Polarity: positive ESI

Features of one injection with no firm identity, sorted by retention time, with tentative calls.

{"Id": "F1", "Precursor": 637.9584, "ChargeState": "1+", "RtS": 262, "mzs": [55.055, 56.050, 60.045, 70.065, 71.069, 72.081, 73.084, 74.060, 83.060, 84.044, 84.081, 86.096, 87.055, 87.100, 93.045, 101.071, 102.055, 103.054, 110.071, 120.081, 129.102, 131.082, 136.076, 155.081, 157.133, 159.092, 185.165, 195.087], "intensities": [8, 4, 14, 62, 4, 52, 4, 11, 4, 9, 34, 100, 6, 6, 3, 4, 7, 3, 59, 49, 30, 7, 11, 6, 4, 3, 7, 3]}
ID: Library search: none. Formula: undetermined. Low-mass fragments fit 155.081 C7H11N2O2+, 136.076 C8H10NO+, 131.082 C5H11N2O2+, 129.102 C6H13N2O+, 120.081 C8H10N+, 110.071 C5H8N3+, 102.055 C4H8NO2+, 87.055 C3H7N2O+, 86.096 C5H12N+, 84.081 C5H10N+, 84.044 C4H6NO+, 74.060 C3H8NO+, 72.081 C4H10N+, 70.065 C4H8N+, 60.045 C2H6NO+, 55.055 C4H7+.

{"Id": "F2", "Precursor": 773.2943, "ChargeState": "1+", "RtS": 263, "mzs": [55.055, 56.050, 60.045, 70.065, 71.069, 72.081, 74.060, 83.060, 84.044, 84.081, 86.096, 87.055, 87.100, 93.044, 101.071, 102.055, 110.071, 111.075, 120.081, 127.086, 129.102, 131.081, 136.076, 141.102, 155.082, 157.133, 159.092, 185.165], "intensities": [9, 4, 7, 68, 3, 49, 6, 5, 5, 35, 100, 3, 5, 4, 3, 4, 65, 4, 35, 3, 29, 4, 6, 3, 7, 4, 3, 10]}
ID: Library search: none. Formula: undetermined. Low-mass fragments fit 155.082 C7H11N2O2+, 136.076 C8H10NO+, 129.102 C6H13N2O+, 120.081 C8H10N+, 110.071 C5H8N3+, 86.096 C5H12N+, 84.081 C5H10N+, 83.060 C4H7N2+, 74.060 C3H8NO+, 72.081 C4H10N+, 70.065 C4H8N+, 60.045 C2H6NO+, 55.055 C4H7+.

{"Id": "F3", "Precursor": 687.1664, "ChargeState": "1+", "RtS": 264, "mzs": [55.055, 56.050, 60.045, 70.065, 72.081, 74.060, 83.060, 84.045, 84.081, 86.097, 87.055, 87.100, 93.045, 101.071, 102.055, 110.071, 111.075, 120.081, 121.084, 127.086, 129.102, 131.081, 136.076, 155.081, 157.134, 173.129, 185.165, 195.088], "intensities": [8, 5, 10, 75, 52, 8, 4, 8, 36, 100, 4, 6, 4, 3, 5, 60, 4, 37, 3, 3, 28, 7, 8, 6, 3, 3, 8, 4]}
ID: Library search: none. Formula: undetermined. Low-mass fragments fit 155.081 C7H11N2O2+, 136.076 C8H10NO+, 131.081 C5H11N2O2+, 129.102 C6H13N2O+, 120.081 C8H10N+, 110.071 C5H8N3+, 102.055 C4H8NO2+, 86.097 C5H12N+, 84.081 C5H10N+, 84.045 C4H6NO+, 74.060 C3H8NO+, 72.081 C4H10N+, 70.065 C4H8N+, 60.045 C2H6NO+, 55.055 C4H7+.

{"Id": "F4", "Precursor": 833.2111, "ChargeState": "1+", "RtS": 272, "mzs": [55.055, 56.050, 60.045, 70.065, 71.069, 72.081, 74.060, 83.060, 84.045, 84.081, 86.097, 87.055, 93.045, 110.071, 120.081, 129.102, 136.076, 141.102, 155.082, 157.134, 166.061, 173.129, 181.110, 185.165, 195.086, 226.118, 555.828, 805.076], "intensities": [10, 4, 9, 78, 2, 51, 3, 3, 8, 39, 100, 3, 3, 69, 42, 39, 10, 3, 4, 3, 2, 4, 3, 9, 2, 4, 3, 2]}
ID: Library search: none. Formula: undetermined. Low-mass fragments fit 136.076 C8H10NO+, 129.102 C6H13N2O+, 120.081 C8H10N+, 110.071 C5H8N3+, 86.097 C5H12N+, 84.081 C5H10N+, 84.045 C4H6NO+, 72.081 C4H10N+, 70.065 C4H8N+, 60.045 C2H6NO+, 55.055 C4H7+.

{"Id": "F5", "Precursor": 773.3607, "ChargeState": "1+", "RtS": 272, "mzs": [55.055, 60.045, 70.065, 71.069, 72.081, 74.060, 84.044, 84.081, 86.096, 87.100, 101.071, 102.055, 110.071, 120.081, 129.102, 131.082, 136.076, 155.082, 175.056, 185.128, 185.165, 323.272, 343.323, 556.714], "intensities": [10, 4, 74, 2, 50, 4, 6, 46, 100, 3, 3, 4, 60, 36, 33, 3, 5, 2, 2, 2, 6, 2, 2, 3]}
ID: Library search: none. Formula: undetermined. Low-mass fragments fit 129.102 C6H13N2O+, 120.081 C8H10N+, 110.071 C5H8N3+, 86.096 C5H12N+, 84.081 C5H10N+, 84.044 C4H6NO+, 72.081 C4H10N+, 70.065 C4H8N+, 55.055 C4H7+.

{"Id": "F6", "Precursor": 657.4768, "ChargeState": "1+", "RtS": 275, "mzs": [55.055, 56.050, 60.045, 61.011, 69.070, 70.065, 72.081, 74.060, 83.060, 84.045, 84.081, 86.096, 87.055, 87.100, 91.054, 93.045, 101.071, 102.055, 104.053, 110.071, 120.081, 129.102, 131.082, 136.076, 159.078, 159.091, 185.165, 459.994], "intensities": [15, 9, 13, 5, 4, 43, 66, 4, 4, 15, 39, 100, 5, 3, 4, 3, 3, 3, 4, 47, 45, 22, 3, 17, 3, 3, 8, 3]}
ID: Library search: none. Formula: undetermined. Low-mass fragments fit 136.076 C8H10NO+, 129.102 C6H13N2O+, 120.081 C8H10N+, 110.071 C5H8N3+, 86.096 C5H12N+, 84.081 C5H10N+, 84.045 C4H6NO+, 72.081 C4H10N+, 70.065 C4H8N+, 60.045 C2H6NO+, 56.050 C3H6N+, 55.055 C4H7+.

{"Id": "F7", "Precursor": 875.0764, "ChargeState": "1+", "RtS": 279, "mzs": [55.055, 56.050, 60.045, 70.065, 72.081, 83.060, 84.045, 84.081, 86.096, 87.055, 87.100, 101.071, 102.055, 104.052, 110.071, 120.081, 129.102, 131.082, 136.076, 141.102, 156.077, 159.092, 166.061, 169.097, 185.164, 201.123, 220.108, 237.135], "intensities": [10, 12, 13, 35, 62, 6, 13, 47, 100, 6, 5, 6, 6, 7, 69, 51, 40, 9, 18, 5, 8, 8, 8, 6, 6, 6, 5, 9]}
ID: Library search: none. Formula: undetermined. Low-mass fragments fit 169.097 C8H13N2O2+, 159.092 C10H11N2+, 156.077 C6H10N3O2+, 136.076 C8H10NO+, 131.082 C5H11N2O2+, 129.102 C6H13N2O+, 120.081 C8H10N+, 110.071 C5H8N3+, 102.055 C4H8NO2+, 101.071 C4H9N2O+, 87.055 C3H7N2O+, 86.096 C5H12N+, 84.081 C5H10N+, 84.045 C4H6NO+, 83.060 C4H7N2+, 72.081 C4H10N+, 70.065 C4H8N+, 60.045 C2H6NO+, 56.050 C3H6N+, 55.055 C4H7+.

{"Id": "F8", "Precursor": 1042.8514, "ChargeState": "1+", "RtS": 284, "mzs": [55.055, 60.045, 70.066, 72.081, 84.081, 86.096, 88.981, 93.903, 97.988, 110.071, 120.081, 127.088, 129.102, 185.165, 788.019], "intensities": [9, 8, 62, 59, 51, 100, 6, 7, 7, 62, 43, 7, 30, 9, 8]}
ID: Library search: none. Formula: undetermined. Low-mass fragments fit 129.102 C6H13N2O+, 120.081 C8H10N+, 110.071 C5H8N3+, 86.096 C5H12N+, 84.081 C5H10N+, 72.081 C4H10N+, 70.066 C4H8N+, 60.045 C2H6NO+, 55.055 C4H7+.

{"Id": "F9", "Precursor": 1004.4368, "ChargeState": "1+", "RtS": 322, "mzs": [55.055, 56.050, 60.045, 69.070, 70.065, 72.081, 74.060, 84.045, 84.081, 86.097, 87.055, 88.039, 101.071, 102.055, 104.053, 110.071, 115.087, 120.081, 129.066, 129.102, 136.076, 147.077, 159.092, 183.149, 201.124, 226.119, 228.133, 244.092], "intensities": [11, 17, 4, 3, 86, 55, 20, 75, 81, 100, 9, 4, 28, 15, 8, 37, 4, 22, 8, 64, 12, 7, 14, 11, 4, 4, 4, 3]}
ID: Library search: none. Formula: undetermined. Low-mass fragments fit 159.092 C10H11N2+, 147.077 C5H11N2O3+, 136.076 C8H10NO+, 129.102 C6H13N2O+, 129.066 C5H9N2O2+, 120.081 C8H10N+, 110.071 C5H8N3+, 102.055 C4H8NO2+, 101.071 C4H9N2O+, 87.055 C3H7N2O+, 86.097 C5H12N+, 84.081 C5H10N+, 84.045 C4H6NO+, 74.060 C3H8NO+, 72.081 C4H10N+, 70.065 C4H8N+, 56.050 C3H6N+, 55.055 C4H7+.

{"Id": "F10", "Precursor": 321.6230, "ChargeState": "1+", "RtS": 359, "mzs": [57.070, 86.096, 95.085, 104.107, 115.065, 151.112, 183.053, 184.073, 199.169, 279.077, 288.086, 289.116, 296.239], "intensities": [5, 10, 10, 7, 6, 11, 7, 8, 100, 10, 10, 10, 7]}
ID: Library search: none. Formula: undetermined. Low-mass fragments fit 104.107 C5H14NO+, 95.085 C7H11+, 86.096 C5H12N+.

{"Id": "F11", "Precursor": 590.3813, "ChargeState": "1+", "RtS": 402, "mzs": [50.920, 52.906, 58.899, 73.878, 74.952, 86.097, 90.977, 104.107, 184.073, 515.451, 590.380], "intensities": [3, 4, 4, 4, 4, 19, 5, 93, 100, 5, 6], "annotation": ["", "", "", "", "", "C5H12N+", "", "C5H14NO+", "C5H15NO4P+", "", "C30H57NO8P+ precursor"]}
ID: Likely formula C30H56NO8P ([M+H]+, ion C30H57NO8P+). Class: Glycerophospholipids.
